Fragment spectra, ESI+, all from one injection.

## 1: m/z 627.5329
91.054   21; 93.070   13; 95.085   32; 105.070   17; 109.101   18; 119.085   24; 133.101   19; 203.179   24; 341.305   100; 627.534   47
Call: Best ion formula, uncertain: C41H71O4+. It comes off at 17.0 min.
Assigned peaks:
91.054: C7H7+
93.070: C7H9+
95.085: C7H11+
105.070: C8H9+
109.101: C8H13+
119.085: C9H11+
133.101: C10H13+
203.179: C15H23+
341.305: C21H41O3+
627.534: precursor

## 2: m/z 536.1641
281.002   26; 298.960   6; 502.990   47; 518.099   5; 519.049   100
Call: Reads as siloxane background ion. This scan alone may not settle the call. It comes off at 18.5 min.

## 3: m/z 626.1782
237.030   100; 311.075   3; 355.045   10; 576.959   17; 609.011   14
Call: Reads as siloxane background ion. This scan alone may not settle the call. It comes off at 17.4 min.

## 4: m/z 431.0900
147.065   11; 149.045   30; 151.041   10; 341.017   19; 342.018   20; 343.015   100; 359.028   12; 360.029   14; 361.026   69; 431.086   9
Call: Reads as inorganic or metal-containing ion. This scan alone may not settle the call. It comes off at 16.2 min.

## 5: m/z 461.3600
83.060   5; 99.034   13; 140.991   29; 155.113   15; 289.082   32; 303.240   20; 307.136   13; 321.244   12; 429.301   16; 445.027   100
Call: Best ion formula, uncertain: C29H49O4+. This scan alone may not settle the call. Some main peaks are unassigned, so the spectrum may be mixed. It comes off at 16.2 min.

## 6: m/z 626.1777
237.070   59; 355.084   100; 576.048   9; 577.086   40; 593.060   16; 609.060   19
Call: Reads as siloxane background ion. This scan alone may not settle the call. It comes off at 17.7 min.

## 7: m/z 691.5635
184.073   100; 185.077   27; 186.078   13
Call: Reads as inorganic or metal-containing ion. This scan alone may not settle the call. It comes off at 17.2 min.

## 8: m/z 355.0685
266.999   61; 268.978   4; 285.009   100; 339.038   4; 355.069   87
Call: Reads as siloxane background ion. It comes off at 20.3 min.

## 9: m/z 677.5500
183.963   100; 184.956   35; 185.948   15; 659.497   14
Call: Reads as inorganic or metal-containing ion. It comes off at 16.1 min.

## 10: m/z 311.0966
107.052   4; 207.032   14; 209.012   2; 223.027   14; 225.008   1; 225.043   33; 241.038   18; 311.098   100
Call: Reads as siloxane background ion. It comes off at 16.5 min.

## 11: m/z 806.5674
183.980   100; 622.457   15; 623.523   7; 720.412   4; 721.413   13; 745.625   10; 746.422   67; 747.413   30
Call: Best ion formula, uncertain: C46H81NO8P+. This scan alone may not settle the call. It comes off at 18.0 min.

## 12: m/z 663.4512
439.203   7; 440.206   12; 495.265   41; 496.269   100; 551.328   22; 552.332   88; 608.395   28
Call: [M+H]+ of C42H63O4P, probably Tris(2,4-di-tert-butylphenyl)phosphate, CC(C)(C)c1ccc(OP(=O)(Oc2ccc(C(C)(C)C)cc2C(C)(C)C)Oc2ccc(C(C)(C)C)cc2C(C)(C)C)c(C(C)(C)C)c1. It comes off at 21.0 min.

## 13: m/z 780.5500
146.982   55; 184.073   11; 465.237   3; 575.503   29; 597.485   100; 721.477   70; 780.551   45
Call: C42H80NNaO8P+; most likely C42H80NO8P as [M+Na]+. No structure assigned. Class: Glycerophospholipids. It comes off at 19.2 min.
Assigned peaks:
146.982: C2H5NaO4P+
575.503: C37H67O4+
721.477: C39H71NaO8P+
780.551: precursor

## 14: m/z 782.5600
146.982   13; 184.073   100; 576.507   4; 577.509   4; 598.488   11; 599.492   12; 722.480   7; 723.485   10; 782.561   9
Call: Best ion formula, uncertain: C42H82NNaO8P+. Class: Glycerophospholipids. It comes off at 19.0 min.
Assigned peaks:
146.982: C2H5NaO4P+
782.561: precursor

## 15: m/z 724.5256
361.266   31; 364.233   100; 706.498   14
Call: Best ion formula, uncertain: C41H75NO7P+. It comes off at 20.2 min.

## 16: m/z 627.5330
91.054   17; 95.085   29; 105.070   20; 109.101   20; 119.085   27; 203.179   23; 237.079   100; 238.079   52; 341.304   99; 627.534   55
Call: Best ion formula, uncertain: C41H71O4+. It comes off at 17.2 min.
Assigned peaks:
91.054: C7H7+
95.085: C7H11+
105.070: C8H9+
109.101: C8H13+
119.085: C9H11+
203.179: C15H23+
341.304: C21H41O3+
627.534: precursor

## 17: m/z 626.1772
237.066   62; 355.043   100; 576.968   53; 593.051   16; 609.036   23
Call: Reads as siloxane background ion. This scan alone may not settle the call. It comes off at 17.8 min.

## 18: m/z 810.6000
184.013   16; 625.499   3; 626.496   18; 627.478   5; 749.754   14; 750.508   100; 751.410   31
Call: Best ion formula, uncertain: C46H85NO8P+. This scan alone may not settle the call. Some main peaks are unassigned, so the spectrum may be mixed. It comes off at 21.0 min.

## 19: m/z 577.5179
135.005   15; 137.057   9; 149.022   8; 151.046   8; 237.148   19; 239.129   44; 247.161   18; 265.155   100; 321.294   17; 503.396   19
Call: Ion formula C37H69O4+; adduct and structure open. This scan alone may not settle the call. It comes off at 16.6 min.

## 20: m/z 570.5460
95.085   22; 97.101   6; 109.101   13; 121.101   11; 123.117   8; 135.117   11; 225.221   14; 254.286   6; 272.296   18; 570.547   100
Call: Fragments with one fitting formula: 135.117 C10H15+, 123.117 C9H15+, 121.101 C9H13+, 109.101 C8H13+, 97.101 C7H13+, 95.085 C7H11+. It comes off at 15.9 min.

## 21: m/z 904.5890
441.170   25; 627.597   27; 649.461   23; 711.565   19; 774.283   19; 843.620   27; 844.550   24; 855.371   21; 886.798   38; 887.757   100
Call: Best ion formula, uncertain: C47H87NO13P+. It comes off at 17.0 min.

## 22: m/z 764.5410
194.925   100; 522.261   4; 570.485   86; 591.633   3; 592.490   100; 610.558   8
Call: Best ion formula, uncertain: C40H79NO10P+. This scan alone may not settle the call. It comes off at 15.8 min.

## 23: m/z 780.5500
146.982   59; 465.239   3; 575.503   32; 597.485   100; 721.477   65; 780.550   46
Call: C42H80NNaO8P+; most likely C42H80NO8P as [M+Na]+. No structure assigned. Class: Glycerophospholipids. It comes off at 18.9 min.
Assigned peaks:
146.982: C2H5NaO4P+
575.503: C37H67O4+
721.477: C39H71NaO8P+
780.550: precursor

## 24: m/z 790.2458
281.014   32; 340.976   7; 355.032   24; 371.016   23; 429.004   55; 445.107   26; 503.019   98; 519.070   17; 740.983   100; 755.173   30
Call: Reads as siloxane background ion. This scan alone may not settle the call. It comes off at 17.0 min.

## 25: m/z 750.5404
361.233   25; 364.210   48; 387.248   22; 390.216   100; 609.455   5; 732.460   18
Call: Best ion formula, uncertain: C43H77NO7P+. This scan alone may not settle the call. It comes off at 20.2 min.

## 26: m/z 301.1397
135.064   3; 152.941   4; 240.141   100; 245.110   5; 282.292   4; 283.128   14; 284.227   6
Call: Ion formula C16H22NaO4+; adduct and structure open. Another ion of the same compound would help confirm this. It comes off at 18.1 min.

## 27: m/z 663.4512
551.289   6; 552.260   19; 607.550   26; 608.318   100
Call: Ion formula C42H64O4P+; adduct and structure open. This scan alone may not settle the call. Some main peaks are unassigned, so the spectrum may be mixed. It comes off at 21.0 min.

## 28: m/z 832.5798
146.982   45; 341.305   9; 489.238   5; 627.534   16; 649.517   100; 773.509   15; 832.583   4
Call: Tentatively the lipid PC 38:4 (C46H84NO8P, [M+Na]+). It comes off at 20.8 min.
Assigned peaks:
146.982: C2H5NaO4P+
341.305: C21H41O3+
489.238: C25H39NaO6P+
773.509: C43H75NaO8P+
832.583: precursor

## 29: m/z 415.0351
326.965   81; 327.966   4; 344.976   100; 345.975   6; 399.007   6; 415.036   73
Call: Reads as inorganic or metal-containing ion. It comes off at 18.5 min.

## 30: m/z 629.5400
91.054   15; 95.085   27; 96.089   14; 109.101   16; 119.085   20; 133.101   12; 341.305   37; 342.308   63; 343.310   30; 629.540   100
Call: Best ion formula, uncertain: C41H71O4+. Class: Glycerolipids. The selected precursor is its M+2 isotope peak. It comes off at 16.9 min.

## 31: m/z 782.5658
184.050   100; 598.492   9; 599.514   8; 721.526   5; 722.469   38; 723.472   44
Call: Best ion formula, uncertain: C44H81NO8P+. It comes off at 18.9 min.
Assigned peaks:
599.514: C36H72O4P+

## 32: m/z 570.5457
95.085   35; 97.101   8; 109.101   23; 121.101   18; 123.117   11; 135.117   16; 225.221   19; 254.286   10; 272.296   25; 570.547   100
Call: Fragments with one fitting formula: 135.117 C10H15+, 123.117 C9H15+, 121.101 C9H13+, 109.101 C8H13+, 97.101 C7H13+, 95.085 C7H11+. It comes off at 16.0 min.

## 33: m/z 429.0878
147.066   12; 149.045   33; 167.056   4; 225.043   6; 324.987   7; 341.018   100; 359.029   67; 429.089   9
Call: Reads as siloxane background ion. It comes off at 16.3 min.

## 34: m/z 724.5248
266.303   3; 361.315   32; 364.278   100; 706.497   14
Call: Best ion formula, uncertain: C41H75NO7P+. This scan alone may not settle the call. It comes off at 20.1 min.

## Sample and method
Instrument: LTQ Velos ETD
Method: LC-MS/MS lipidomics positive mode
Run type: pooled QC
Data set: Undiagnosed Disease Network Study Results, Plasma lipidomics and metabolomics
